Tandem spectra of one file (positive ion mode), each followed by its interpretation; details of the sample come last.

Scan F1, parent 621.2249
100.0758 130 C5H10NO+
117.1023 87 C5H13N2O+
215.1029 999 C9H15N2O4+
233.1134 330 C9H17N2O5+
307.0926 123 C14H15N2O6+
317.0771 99 C15H13N2O6+
325.1033 341 C14H17N2O7+
335.0876 278 C15H15N2O7+
371.1096 67 C15H19N2O9+
433.1718 69 C19H29O11+
451.1829 148
469.1931 215
487.2041 109
531.1724 179
549.1832 293
567.1938 370 C24H31N4O12+ (loss of 3 H2O)
585.2032 140 C24H33N4O13+ (loss of 2 H2O)
603.2147 75 C24H35N4O14+ (loss of H2O)
ID: Ion formula probably C24H37N4O15+. (p = 0.59). Eluted at 2.0 min.

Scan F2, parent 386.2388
103.0390 999 C4H7O3+
112.0758 123
116.0707 77
131.0704 169 C6H11O3+
133.0860 708 C6H13O3+
140.0706 333
141.1023 106
147.0652 231 C6H11O4+
163.0965 84 C7H15O4+
175.0965 114 C8H15O4+
177.1122 163 C8H17O4+
178.0863 338 C10H12NO2+
191.0914 97 C8H15O5+
207.1227 144 C9H19O5+
211.1441 94
235.1178 138
295.1754 112 C13H27O7+ (loss of C3H9NO2)
341.1808 419 C14H29O9+ (loss of C2H7N)
ID: Ion formula probably C16H36NO9+. (p = 0.75). Eluted at 2.0 min.

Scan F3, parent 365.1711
112.0757 623 C6H10NO+
120.0808 82 C8H10N+
136.0758 46 C8H10NO+
164.0706 89 C9H10NO2+
166.0863 146 C9H12NO2+
172.0969 535 C8H14NO3+
208.0970 47 C11H14NO3+
234.0399 231 C11H8NO5+
250.1073 44 C13H16NO4+
259.1441 48 C15H19N2O2+
263.1392 289 C14H19N2O3+
268.1181 151 C13H18NO5+ (loss of C5H7NO)
305.1497 999 C16H21N2O4+ (loss of C2H4O2)
306.1531 92
329.1499 393 C18H21N2O4+ (loss of 2 H2O)
330.1536 48
347.1602 85 C18H23N2O5+ (loss of H2O)
365.1708 845 precursor
ID: Ion formula probably C18H25N2O6+. This scan alone may not settle the call. (p = 0.75). Eluted at 2.0 min.

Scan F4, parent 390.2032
116.0707 67 C5H10NO2+
129.1024 51 C6H13N2O+
132.0656 42 C5H10NO3+
136.0758 406 C8H10NO+
148.0757 436 C9H10NO+
149.0234 67 C8H5O3+
213.1237 56 C10H17N2O3+
217.1338 999 C13H17N2O+
218.1370 101
231.1341 81 C10H19N2O4+
245.1287 616 C14H17N2O2+
246.1326 59
247.1441 34
273.1236 579 C15H17N2O3+
274.1272 43
293.1497 681 C15H21N2O4+ (loss of C5H7NO)
294.1533 77
390.2026 236 precursor
ID: Likely formula C20H27N3O5 ([M+H]+, ion C20H28N3O5+). (p = 0.81). Eluted at 2.0 min.

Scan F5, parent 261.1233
103.0543 9
120.0808 767 C8H10N+
121.0841 30
158.0965 12
158.1177 24
160.1120 10
170.0685 9
170.0965 41 C12H12N+ (loss of C2H5NO3)
187.1231 215 C12H15N2+ (loss of C2H2O3)
188.1265 11
214.0168 12
215.1181 470 C13H15N2O+ (loss of CH2O2)
216.1020 9
216.1217 30
233.1286 184 C13H17N2O2+ (loss of CO)
234.1324 15
243.1130 73 C14H15N2O2+ (loss of H2O)
261.1235 999 precursor
ID: Likely cyclo(-L-Phe-D-6-Hyp), O=C1C(Cc2ccccc2)N=C(O)C2(O)CCCN12 or a close isomer (C14H16N2O3, [M+H]+). Likely class: Carboxylic acids and derivatives. (p = 0.72). Eluted at 2.1 min.
Ranked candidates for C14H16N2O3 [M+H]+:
cyclo(Phe-4-Hyp), O=C1C(Cc2ccccc2)N=C(O)C2CC(O)CN12 (30%)
cyclo(-L-Phe-D-6-Hyp), O=C1C(Cc2ccccc2)N=C(O)C2(O)CCCN12 (22%)
O=C1NC(Cc2ccccc2)C(=O)N2CCC(O)C12 (8%)
3S-hydroxylcyclo(S-Pro-S-Phe), O=C1NC(Cc2ccccc2)C(=O)N2C(O)CCC12 (6%)
something else (34%)

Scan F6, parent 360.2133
118.0863 209 C5H12NO2+
130.0652 119 C9H8N+
132.0656 72 C5H10NO3+
132.1019 125 C6H14NO2+
148.0605 197 C5H10NO4+
158.0966 613 C11H12N+
183.1130 97 C9H15N2O2+
185.0558 110 C7H9N2O4+
185.1076 108 C12H13N2+
185.1650 999 C10H21N2O+
197.1286 185 C10H17N2O2+
201.1234 156 C9H17N2O3+
213.1599 337 C11H21N2O2+
215.1393 325 C10H19N2O3+
247.1290 252 C10H19N2O5+
284.1028 94
285.1068 70
343.1292 120
ID: [M+H]+ of C16H29N3O6; a weak lead is Ile-Val-Glu, CCC(C)C(N)C(=O)NC(C(=O)NC(CCC(=O)O)C(=O)O)C(C)C or something close to it. (p = 0.50). Eluted at 2.1 min.

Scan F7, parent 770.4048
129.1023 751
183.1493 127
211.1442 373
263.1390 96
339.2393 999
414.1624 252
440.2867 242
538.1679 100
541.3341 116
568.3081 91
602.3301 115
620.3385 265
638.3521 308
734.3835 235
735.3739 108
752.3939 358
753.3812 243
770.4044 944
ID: Mass differences fit H2O to 752.3939, 2 H2O to 734.3835. Fragments with one fitting formula: 129.1023 C6H13N2O+. No formula scored well. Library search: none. Eluted at 2.1 min.

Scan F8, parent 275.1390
113.9637 16
120.0655 11 C4H10NO3+
128.1070 22 C7H14NO+
132.0808 69 C9H10N+
178.0863 108 C10H12NO2+ (loss of C5H7NO)
179.0893 7
184.0758 13 C12H10NO+ (loss of C3H9NO2)
188.0706 8 C11H10NO2+ (loss of C4H9NO)
193.9300 81
201.1386 22 C13H17N2+ (loss of C2H2O3)
202.0862 64 C12H12NO2+ (loss of C3H7NO)
211.9308 16
211.9406 54
215.0816 16 C12H11N2O2+ (loss of C3H8O)
229.1339 10 C14H17N2O+ (loss of CH2O2)
257.0923 9
258.0761 12
275.1391 999 precursor
ID: Likely formula C15H18N2O3 ([M+H]+, ion C15H19N2O3+). (p = 0.77). Eluted at 2.1 min.

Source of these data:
Source: Chryseobacterium sp. YR485
Mass spectrometer: Q Exactive
Extract: methanol-water (1:1)
Strain: Chryseobacterium sp. YR485
Medium: R2A
Material: culture supernatant
Method: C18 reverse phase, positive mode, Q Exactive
Project: Populus trees 153 microbial isolates
